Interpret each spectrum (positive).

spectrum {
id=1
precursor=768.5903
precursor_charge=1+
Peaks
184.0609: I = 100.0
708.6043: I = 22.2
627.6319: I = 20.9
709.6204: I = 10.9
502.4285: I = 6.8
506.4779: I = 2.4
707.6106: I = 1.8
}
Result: A weak lead: PC 36:2, C44H84NO8P, [M+H-H2O]+. A better scan would help confirm this. (p = 0.67). RT = 20.3 min

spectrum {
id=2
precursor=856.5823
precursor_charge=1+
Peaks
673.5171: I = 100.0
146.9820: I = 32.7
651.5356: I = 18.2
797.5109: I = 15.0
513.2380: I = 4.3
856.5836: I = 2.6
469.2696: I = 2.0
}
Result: Fragments: 797.5109 C45H75NaO8P+, 146.9820 C2H5NaO4P+. A weak lead: PC 40:6, C48H84NO8P, [M+Na]+. (p = 0.61). RT = 20.4 min

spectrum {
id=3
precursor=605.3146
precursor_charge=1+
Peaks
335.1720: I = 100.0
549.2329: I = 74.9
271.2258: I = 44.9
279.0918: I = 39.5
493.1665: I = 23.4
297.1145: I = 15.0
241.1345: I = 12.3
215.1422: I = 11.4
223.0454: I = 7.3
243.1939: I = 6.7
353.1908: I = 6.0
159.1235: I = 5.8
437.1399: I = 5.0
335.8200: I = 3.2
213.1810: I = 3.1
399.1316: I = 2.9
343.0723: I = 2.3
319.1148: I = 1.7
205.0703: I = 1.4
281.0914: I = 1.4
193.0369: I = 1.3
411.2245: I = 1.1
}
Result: Composition C33H51O6P2+; not identified further. A better scan would help confirm this. RT = 20.5 min

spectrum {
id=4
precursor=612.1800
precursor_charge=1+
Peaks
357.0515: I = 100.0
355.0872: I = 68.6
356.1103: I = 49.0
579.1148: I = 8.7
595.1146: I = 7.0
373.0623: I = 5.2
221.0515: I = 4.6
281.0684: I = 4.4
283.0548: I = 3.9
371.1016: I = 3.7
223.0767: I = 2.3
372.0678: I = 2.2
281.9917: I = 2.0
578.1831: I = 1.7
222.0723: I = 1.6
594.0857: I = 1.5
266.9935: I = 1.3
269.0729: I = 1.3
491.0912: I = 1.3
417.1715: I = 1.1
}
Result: Likely siloxane background ion. A better scan would help confirm this. (p = 0.93). RT = 20.5 min

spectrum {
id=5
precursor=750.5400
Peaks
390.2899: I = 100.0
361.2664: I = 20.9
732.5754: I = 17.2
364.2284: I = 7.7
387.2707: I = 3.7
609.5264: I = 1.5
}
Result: Best ion formula, uncertain: C43H77NO7P+. (p = 0.68). RT = 20.6 min

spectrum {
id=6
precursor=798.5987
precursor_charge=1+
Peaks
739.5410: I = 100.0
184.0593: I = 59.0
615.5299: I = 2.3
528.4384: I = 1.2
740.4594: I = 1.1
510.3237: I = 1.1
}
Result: Best ion formula, uncertain: C45H85NO8P+. A better scan would help confirm this. Some main peaks are unassigned, so the spectrum may be mixed. RT = 20.6 min

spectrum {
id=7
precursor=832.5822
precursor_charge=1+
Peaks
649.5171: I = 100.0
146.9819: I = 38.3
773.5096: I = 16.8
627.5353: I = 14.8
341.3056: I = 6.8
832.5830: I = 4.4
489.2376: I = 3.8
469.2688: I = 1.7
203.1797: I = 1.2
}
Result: Peaks explained: 773.5096 C43H75NaO8P+, 341.3056 C21H41O3+, 146.9819 C2H5NaO4P+. A weak lead: PC 38:4, C46H84NO8P, [M+Na]+. (p = 0.50). RT = 20.8 min

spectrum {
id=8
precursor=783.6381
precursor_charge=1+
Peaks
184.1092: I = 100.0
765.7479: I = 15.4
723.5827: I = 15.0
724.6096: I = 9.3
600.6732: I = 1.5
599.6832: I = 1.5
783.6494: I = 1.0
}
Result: Assigned ions: 723.5827 C42H80N2O5P+, 184.1092 C6H19NO3P+. A weak lead: SM 40:3;O2, C45H87N2O6P, [M+H]+. (p = 0.59). RT = 20.8 min

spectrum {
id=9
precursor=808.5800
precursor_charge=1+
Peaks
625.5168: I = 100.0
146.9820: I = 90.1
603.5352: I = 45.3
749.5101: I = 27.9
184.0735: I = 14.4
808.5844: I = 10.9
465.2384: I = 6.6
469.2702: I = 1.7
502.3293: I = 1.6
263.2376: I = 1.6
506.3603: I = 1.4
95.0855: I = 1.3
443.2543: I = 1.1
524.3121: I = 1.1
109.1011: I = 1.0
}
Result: Ion C44H84NNaO8P+, likely [M+Na]+ of C44H84NO8P; structure open. (p = 0.70). RT = 21.1 min

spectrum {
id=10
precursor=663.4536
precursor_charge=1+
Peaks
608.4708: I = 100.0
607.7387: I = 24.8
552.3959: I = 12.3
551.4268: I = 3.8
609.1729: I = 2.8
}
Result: Composition C42H64O4P+; not identified further. A better scan would help confirm this. Some main peaks are unassigned, so the spectrum may be mixed. RT = 21.3 min

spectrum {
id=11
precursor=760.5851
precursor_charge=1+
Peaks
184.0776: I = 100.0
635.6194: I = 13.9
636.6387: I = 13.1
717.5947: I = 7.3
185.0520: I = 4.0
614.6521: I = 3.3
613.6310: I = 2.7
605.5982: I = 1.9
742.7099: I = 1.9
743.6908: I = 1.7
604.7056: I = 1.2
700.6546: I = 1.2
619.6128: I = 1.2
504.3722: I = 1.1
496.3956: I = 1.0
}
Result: Composition C42H83NO8P+; not identified further. Some main peaks are unassigned, so the spectrum may be mixed. RT = 21.4 min

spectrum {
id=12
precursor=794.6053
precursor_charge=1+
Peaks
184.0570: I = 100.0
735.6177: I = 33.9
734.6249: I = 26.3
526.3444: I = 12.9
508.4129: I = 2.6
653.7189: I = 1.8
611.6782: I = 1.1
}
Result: Best ion formula, uncertain: C46H85NO7P+. RT = 21.7 min

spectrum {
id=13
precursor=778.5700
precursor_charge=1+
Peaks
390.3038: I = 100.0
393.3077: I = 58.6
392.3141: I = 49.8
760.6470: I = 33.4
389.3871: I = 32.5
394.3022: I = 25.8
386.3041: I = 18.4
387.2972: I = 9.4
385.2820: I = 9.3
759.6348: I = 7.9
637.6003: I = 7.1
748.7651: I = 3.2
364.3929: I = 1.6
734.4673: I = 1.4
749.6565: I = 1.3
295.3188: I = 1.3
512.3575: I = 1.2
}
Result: Composition C45H81NO7P+; not identified further. A better scan would help confirm this. RT = 21.7 min

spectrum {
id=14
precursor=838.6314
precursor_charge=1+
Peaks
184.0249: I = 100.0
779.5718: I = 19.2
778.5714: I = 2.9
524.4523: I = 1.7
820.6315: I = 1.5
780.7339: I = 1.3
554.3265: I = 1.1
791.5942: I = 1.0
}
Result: Probably PC 40:4, C48H88NO8P, as [M+H]+. A better scan would help confirm this. (p = 0.72). RT = 21.7 min

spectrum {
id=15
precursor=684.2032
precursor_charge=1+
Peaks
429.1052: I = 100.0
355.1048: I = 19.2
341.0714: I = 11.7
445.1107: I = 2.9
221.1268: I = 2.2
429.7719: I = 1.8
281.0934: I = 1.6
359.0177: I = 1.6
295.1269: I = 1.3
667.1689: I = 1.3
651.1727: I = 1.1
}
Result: Likely siloxane background ion. A better scan would help confirm this. (p = 0.93). RT = 21.8 min

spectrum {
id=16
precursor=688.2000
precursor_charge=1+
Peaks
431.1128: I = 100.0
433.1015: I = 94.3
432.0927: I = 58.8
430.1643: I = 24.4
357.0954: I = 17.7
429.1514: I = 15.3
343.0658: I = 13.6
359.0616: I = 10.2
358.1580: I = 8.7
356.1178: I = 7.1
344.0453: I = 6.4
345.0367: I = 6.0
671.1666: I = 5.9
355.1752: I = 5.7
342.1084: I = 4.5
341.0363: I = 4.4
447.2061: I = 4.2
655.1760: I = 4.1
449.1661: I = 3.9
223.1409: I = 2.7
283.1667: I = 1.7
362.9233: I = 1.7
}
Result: Ranked ion formulas (unconfirmed): C29H39NO16P+ (score 0.15, explains 97%). RT = 21.8 min

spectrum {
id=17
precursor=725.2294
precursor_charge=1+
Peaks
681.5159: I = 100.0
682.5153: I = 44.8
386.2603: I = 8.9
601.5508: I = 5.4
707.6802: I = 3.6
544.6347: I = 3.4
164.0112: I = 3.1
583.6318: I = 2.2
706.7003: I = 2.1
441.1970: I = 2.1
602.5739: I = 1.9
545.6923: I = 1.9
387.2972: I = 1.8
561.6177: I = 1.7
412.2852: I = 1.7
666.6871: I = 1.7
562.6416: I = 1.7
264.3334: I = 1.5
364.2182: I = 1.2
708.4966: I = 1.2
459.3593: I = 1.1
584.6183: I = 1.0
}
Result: Best ion formula, uncertain: C33H41O18+. A better scan would help confirm this. Some main peaks are unassigned, so the spectrum may be mixed. RT = 21.8 min

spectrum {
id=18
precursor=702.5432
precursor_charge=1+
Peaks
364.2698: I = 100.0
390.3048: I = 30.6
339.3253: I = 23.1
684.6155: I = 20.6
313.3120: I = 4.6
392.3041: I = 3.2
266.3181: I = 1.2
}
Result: Composition C39H77NO7P+; not identified further. A better scan would help confirm this. RT = 21.9 min

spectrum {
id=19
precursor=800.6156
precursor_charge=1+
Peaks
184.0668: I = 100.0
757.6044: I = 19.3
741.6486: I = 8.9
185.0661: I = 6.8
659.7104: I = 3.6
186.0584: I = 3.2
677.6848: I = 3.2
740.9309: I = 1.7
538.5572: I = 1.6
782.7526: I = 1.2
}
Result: Best ion formula, uncertain: C45H87NO8P+. A better scan would help confirm this. Some main peaks are unassigned, so the spectrum may be mixed. RT = 21.9 min

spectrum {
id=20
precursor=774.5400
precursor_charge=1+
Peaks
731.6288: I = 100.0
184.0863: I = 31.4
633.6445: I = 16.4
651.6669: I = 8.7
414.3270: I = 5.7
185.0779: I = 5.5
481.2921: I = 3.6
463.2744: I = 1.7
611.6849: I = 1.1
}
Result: Best ion formula, uncertain: C43H78NNaO7P+. A better scan would help confirm this. Some main peaks are unassigned, so the spectrum may be mixed. RT = 22.0 min

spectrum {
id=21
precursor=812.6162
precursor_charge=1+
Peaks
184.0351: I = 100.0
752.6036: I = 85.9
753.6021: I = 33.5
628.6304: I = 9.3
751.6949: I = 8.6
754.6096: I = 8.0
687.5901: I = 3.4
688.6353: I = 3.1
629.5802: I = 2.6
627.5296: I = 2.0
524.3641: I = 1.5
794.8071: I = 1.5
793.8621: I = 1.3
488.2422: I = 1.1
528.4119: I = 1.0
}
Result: Best ion formula, uncertain: C46H87NO8P+. A better scan would help confirm this. RT = 22.0 min

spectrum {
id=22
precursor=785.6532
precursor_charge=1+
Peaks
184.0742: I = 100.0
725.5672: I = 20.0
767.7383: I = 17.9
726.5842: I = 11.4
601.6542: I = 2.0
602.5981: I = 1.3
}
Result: Probably SM 40:2;O2, C45H89N2O6P, as [M+H]+. (p = 0.84). RT = 22.0 min

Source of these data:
Instrument: LTQ Velos ETD
Method: LC-MS/MS lipidomics, positive mode
Run type: pooled QC
Project: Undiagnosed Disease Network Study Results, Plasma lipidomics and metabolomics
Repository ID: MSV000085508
